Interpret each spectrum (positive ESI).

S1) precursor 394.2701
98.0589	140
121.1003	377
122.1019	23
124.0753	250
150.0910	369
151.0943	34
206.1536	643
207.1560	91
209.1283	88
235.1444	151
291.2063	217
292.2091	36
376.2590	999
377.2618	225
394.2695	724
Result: Best ion formula, uncertain: C21H36N3O4+. (p = 0.80). Eluted at 2.9 min.
Peaks: 98.0589: C5H8NO+; 121.1003: C9H13+; 124.0753: C7H10NO+; 150.0910: C9H12NO+; 206.1536: C13H20NO+; 209.1283: C11H17N2O2+; 235.1444: C13H19N2O2+; 291.2063: C17H27N2O2+; 376.2590: C21H34N3O3+ (loss of H2O); 394.2695: C21H36N3O4+ (precursor)

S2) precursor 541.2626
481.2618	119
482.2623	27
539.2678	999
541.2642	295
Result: Best ion formula, uncertain: C22H46KO12+. This scan alone may not settle the call. Some main peaks are unassigned, so the spectrum may be mixed. Eluted at 3.0 min.

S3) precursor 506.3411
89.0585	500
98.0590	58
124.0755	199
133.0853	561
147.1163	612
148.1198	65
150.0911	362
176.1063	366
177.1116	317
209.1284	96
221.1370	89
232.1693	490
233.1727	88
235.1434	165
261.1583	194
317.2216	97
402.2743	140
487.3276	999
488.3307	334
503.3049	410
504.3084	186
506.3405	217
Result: Small ions: 147.1163 C11H15+, 89.0585 C4H9O2+. Often a marker: 89.0585 (polyethylene glycol unit); isomers are possible. No confident formula. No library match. Eluted at 3.0 min.

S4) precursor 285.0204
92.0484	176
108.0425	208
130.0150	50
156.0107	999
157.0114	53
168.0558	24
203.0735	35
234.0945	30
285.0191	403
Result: [M+H]+ of C10H9ClN4O2S, probably Sulfachloropyridazine, Nc1ccc(S(=O)(=O)Nc2ccc(Cl)nn2)cc1. (p = 0.89). Eluted at 3.0 min.
Peaks: 92.0484: C6H6N+ (piece *c1ccc(N)cc1); 108.0425: C4H4N4+•; 156.0107: C6H6NO2S+ (piece *S(=O)(=O)c1ccc(N)cc1); 285.0191: C10H10ClN4O2S+ (precursor)
Candidates for C10H9ClN4O2S [M+H]+, with the chance of each: Sulfachloropyridazine, Nc1ccc(S(=O)(=O)Nc2ccc(Cl)nn2)cc1: 0.89; Sulfaclozine, Nc1ccc(S(=O)(=O)Nc2cncc(Cl)n2)cc1: 0.04; something else: 0.07

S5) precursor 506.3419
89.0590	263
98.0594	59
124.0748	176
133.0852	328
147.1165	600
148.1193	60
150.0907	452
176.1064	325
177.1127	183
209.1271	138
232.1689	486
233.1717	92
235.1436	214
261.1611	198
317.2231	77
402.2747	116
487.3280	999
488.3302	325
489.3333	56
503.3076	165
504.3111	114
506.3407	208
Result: Small ions: 147.1165 C11H15+, 89.0590 C4H9O2+. Often a marker: 89.0590 (polyethylene glycol unit); isomers are possible. No confident formula. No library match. Eluted at 3.0 min.

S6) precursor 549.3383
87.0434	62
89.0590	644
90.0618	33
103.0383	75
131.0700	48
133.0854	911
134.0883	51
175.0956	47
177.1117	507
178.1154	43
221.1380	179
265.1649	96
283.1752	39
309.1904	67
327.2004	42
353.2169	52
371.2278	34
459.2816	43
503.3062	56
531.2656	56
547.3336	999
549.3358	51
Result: Small ions: 103.0383 C4H7O3+, 89.0590 C4H9O2+, 87.0434 C4H7O2+. Often a marker: 89.0590 (polyethylene glycol unit); isomers are possible. No confident formula. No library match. Eluted at 3.0 min.

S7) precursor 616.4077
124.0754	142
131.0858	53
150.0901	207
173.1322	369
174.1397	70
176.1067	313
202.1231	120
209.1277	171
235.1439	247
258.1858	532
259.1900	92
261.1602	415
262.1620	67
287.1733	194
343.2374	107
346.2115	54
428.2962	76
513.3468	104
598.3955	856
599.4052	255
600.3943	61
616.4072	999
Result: Losses from the precursor: H2O to 598.3955. Small ions: 173.1322 C13H17+, 131.0858 C10H11+. Tentative formulas, best first: C38H54N3O4+ 0.11. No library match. Eluted at 3.0 min.

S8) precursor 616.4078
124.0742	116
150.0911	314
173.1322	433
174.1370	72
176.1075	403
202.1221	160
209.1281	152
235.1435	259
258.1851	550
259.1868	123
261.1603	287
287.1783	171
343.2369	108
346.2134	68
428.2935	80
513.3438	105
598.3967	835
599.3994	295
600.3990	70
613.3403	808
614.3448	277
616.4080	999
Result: Losses from the precursor: H2O to 598.3967. Small ions: 173.1322 C13H17+. No confident formula. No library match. Eluted at 3.1 min.

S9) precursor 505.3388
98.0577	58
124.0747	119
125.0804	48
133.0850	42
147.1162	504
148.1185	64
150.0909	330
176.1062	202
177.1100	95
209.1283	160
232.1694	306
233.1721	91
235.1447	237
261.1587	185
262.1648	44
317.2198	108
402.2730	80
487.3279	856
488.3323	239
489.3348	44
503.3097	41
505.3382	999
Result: Losses from the precursor: H2O to 487.3279. Tentative formulas, best first: C27H45N4O5+ 0.52. Top candidate: [M+H]+ of C27H44N4O5. Under C27H45N4O5+: main product ions: 487.3279 C27H43N4O4+, 402.2730 C23H36N3O3+, 317.2198 C19H29N2O2+, 261.1587 C15H21N2O2+, 235.1447 C13H19N2O2+, 232.1694 C15H22NO+, 209.1283 C11H17N2O2+, 176.1062 C11H14NO+, 150.0909 C9H12NO+, 147.1162 C11H15+, 124.0747 C7H10NO+. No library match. Eluted at 3.1 min.

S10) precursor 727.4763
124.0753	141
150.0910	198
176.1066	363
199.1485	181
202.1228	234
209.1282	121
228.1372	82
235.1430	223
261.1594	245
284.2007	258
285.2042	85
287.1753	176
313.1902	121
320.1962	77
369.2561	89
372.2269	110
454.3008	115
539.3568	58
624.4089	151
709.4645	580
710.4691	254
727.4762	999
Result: Losses from the precursor: H2O to 709.4645. Tentative formulas, best first: C38H67N2O11+ 0.11. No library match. Eluted at 3.1 min.

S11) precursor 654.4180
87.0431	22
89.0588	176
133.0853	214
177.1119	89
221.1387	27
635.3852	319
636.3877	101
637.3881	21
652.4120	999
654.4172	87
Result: [M+NH4]+ of C28H58O15, probably HO-PEG14-OH, OCCOCCOCCOCCOCCOCCOCCOCCOCCOCCOCCOCCOCCOCCO. The selected precursor is its M+2 isotope peak. (p = 0.73). Eluted at 3.2 min.

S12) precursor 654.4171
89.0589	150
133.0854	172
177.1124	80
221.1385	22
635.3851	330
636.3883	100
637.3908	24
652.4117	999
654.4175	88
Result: [M+NH4]+ of C28H58O15; best candidate, uncertain: HO-PEG14-OH, OCCOCCOCCOCCOCCOCCOCCOCCOCCOCCOCCOCCOCCOCCO. The selected precursor is its M+2 isotope peak. (p = 0.67). Eluted at 3.2 min.

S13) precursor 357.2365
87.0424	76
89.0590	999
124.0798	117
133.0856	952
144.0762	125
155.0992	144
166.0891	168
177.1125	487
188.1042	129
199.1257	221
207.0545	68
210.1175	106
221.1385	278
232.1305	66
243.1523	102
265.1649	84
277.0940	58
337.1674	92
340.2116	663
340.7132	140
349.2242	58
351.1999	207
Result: Small ions: 89.0590 C4H9O2+. Often a marker: 89.0590 (polyethylene glycol unit); isomers are possible. Tentative formulas, best first: C18H33N2O5+ 0.61. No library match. Eluted at 3.2 min.

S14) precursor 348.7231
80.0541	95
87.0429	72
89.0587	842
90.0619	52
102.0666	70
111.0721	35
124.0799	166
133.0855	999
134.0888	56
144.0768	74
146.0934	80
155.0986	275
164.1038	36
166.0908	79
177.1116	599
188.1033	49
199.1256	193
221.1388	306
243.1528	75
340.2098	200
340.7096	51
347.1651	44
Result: Small ions: 89.0587 C4H9O2+, 87.0429 C4H7O2+. Often a marker: 89.0587 (polyethylene glycol unit); isomers are possible. No confident formula. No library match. Eluted at 3.2 min.

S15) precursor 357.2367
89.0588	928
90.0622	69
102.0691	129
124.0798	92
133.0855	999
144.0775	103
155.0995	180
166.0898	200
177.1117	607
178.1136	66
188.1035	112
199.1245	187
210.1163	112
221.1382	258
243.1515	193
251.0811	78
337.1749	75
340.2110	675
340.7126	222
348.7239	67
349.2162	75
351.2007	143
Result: Losses from the precursor: NH3 to 340.2110. Small ions: 89.0588 C4H9O2+. Often a marker: 89.0588 (polyethylene glycol unit); isomers are possible. Tentative formulas, best first: C18H33N2O5+ 0.61. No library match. Eluted at 3.2 min.

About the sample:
Organism or sample type: Homo sapiens
Mass spectrometer: maXis
Preparation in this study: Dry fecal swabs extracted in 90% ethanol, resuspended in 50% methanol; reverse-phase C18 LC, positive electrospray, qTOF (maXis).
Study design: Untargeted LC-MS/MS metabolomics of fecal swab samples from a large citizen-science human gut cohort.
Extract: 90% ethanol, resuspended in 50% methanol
Material: feces
Title: AmericanGut3K dataset
MassIVE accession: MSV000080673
